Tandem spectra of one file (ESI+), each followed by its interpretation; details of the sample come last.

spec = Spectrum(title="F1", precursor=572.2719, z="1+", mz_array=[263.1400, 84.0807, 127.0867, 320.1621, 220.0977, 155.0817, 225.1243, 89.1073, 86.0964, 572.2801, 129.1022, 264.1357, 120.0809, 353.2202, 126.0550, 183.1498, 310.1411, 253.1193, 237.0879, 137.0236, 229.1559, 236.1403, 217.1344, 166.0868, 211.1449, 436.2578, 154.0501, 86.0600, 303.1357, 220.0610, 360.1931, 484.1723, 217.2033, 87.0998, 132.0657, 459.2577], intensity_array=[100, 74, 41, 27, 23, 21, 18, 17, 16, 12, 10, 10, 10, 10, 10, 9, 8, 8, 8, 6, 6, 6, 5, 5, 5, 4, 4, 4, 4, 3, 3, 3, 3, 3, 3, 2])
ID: Fragments with one fitting formula: 155.0817 C7H11N2O2+, 129.1022 C6H13N2O+, 127.0867 C6H11N2O+, 126.0550 C6H8NO2+, 120.0809 C8H10N+, 89.1073 C4H13N2+, 86.0964 C5H12N+, 84.0807 C5H10N+. Formula candidates: C28H38N5O8+, score 0.10. RT = 302 s

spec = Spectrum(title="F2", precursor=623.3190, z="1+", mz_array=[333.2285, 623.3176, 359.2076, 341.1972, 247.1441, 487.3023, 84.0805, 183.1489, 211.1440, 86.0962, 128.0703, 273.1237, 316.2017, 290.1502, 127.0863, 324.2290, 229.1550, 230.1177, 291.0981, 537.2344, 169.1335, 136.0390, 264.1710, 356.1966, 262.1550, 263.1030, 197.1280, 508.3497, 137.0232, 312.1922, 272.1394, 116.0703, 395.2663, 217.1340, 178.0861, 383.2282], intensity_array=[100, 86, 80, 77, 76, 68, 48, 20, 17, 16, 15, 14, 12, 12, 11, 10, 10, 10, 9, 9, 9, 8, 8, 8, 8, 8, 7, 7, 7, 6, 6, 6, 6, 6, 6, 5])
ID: Fragments with one fitting formula: 169.1335 C9H17N2O+, 128.0703 C6H10NO2+, 116.0703 C5H10NO2+, 86.0962 C5H12N+, 84.0805 C5H10N+. Formula candidates: C31H47N2O11+, score 0.13. RT = 303 s

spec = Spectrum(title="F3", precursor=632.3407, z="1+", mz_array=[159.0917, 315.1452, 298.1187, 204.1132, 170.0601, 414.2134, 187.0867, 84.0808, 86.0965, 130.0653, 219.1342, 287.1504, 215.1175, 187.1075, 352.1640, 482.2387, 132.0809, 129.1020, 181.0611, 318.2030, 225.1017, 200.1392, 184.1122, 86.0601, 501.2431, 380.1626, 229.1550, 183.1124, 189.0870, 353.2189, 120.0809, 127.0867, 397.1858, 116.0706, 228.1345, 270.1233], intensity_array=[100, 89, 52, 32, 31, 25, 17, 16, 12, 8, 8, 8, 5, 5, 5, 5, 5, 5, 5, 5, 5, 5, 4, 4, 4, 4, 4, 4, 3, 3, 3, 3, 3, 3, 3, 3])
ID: Likely formula C30H45N7O8 ([M+H]+, ion C30H46N7O8+). RT = 302 s.
Possible structures for C30H45N7O8 [M+H]+ (probability): CC(NC(=O)C(Cc1c[nH]c2ccccc12)NC(=O)C(CCC(=O)O)NC(=O)C(N)C(C)C)C(=O)NC(CCCCN)C(=O)O 0.14; CC(C)CC(NC(=O)CN)C(=O)NC(Cc1c[nH]c2ccccc12)C(=O)NC(CCC(=O)O)C(=O)NC(CCCCN)C(=O)O 0.03; CC(NC(=O)C(CCC(=O)O)NC(=O)C(N)Cc1c[nH]c2ccccc12)C(=O)NC(CCCCN)C(=O)NC(C(=O)O)C(C)C (in silico) 0.03; other 0.80
Peak assignments: 84.0808 C5H10N+; 86.0601 C4H8NO+; 86.0965 C5H12N+; 129.1020 C6H13N2O+; 130.0653 C9H8N+; 132.0809 C9H10N+; 159.0917 C10H11N2+; 170.0601 C11H8NO+; 181.0611 C8H9N2O3+; 184.1122 C13H14N+; 187.0867 C11H11N2O+; 187.1075 C8H15N2O3+; 200.1392 C9H18N3O2+; 204.1132 C11H14N3O+; 215.1175 C13H15N2O+; 219.1342 C9H19N2O4+; 225.1017 C14H13N2O+; 287.1504 C15H19N4O2+; 298.1187 C16H16N3O3+; 482.2387 C25H32N5O5+

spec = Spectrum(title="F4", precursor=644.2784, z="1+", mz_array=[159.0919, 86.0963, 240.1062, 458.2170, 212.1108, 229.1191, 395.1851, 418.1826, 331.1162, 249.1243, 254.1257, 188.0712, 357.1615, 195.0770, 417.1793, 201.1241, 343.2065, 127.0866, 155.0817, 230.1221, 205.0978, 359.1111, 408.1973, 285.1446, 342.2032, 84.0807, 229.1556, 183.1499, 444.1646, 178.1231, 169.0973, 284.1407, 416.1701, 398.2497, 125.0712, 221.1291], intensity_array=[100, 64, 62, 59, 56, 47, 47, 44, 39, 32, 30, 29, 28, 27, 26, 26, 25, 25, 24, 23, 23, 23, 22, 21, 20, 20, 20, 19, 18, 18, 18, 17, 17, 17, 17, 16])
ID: Fragments with one fitting formula: 169.0973 C8H13N2O2+, 159.0919 C10H11N2+, 155.0817 C7H11N2O2+, 127.0866 C6H11N2O+, 125.0712 C6H9N2O+, 86.0963 C5H12N+, 84.0807 C5H10N+. RT = 304 s

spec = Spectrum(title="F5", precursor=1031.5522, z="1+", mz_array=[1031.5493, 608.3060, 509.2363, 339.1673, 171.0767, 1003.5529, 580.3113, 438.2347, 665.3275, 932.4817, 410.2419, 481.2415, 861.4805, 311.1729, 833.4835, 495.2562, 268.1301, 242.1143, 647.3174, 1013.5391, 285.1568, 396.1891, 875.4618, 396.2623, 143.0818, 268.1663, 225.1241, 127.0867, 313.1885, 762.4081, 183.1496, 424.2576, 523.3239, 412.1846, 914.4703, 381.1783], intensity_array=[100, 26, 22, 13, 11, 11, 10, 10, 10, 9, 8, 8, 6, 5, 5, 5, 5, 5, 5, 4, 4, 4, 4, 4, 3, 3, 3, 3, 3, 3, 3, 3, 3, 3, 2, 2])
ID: Neutral losses: H2O to 1013.5391. Fragments with one fitting formula: 171.0767 C7H11N2O3+, 143.0818 C6H11N2O2+, 127.0867 C6H11N2O+. RT = 301 s

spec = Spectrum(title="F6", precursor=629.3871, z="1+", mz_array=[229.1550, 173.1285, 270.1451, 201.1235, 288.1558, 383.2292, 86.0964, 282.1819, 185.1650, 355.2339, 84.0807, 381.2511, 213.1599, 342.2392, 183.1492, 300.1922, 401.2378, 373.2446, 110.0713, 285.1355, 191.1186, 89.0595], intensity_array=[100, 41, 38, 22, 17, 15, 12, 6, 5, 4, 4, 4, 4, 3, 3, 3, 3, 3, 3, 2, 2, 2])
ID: Likely formula C29H52N6O9 ([M+H]+, ion C29H53N6O9+). RT = 303 s.
Peak assignments: 86.0964 C5H12N+; 173.1285 C8H17N2O2+; 185.1650 C10H21N2O+; 201.1235 C9H17N2O3+; 229.1550 C11H21N2O3+; 270.1451 C12H20N3O4+; 282.1819 C14H24N3O3+; 288.1558 C12H22N3O5+

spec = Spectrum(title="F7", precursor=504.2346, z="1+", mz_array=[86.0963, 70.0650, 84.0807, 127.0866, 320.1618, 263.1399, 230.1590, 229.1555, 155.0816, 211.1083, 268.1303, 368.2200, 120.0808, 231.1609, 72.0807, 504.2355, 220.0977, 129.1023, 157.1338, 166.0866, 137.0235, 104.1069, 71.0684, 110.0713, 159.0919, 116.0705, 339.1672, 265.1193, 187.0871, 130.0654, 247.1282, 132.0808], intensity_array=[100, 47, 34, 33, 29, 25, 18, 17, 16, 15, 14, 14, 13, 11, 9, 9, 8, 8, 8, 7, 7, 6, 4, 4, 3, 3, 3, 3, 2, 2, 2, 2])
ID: Fragments with one fitting formula: 166.0866 C9H12NO2+, 157.1338 C8H17N2O+, 155.0816 C7H11N2O2+, 129.1023 C6H13N2O+, 127.0866 C6H11N2O+, 120.0808 C8H10N+, 104.1069 C5H14NO+, 86.0963 C5H12N+, 84.0807 C5H10N+, 72.0807 C4H10N+, 70.0650 C4H8N+. Formula candidates: C25H34N3O8+, score 0.40. RT = 302 s

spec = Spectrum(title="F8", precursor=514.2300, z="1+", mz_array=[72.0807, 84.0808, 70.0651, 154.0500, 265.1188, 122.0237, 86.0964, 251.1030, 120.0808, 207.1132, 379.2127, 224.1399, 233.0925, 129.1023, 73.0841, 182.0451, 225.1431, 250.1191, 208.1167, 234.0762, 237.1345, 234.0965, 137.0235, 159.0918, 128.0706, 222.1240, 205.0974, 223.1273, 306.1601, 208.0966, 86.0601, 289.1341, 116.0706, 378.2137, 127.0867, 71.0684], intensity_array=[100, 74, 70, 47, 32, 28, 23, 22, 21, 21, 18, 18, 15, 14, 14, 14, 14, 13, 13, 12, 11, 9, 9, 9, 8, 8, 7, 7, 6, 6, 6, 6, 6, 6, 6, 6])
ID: Fragments with one fitting formula: 159.0918 C10H11N2+, 154.0500 C7H8NO3+, 129.1023 C6H13N2O+, 128.0706 C6H10NO2+, 127.0867 C6H11N2O+, 120.0808 C8H10N+, 116.0706 C5H10NO2+, 86.0964 C5H12N+, 86.0601 C4H8NO+, 84.0808 C5H10N+, 72.0807 C4H10N+, 70.0651 C4H8N+. Formula candidates: C25H32N5O7+, score 0.20. RT = 301 s

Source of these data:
Sample origin: Burkholderia
Acquired on: Orbitrap ID-X
This injection: medium: 2S4G; extract: butanol; method: Orbitrap ID-X LC-MS/MS
Project: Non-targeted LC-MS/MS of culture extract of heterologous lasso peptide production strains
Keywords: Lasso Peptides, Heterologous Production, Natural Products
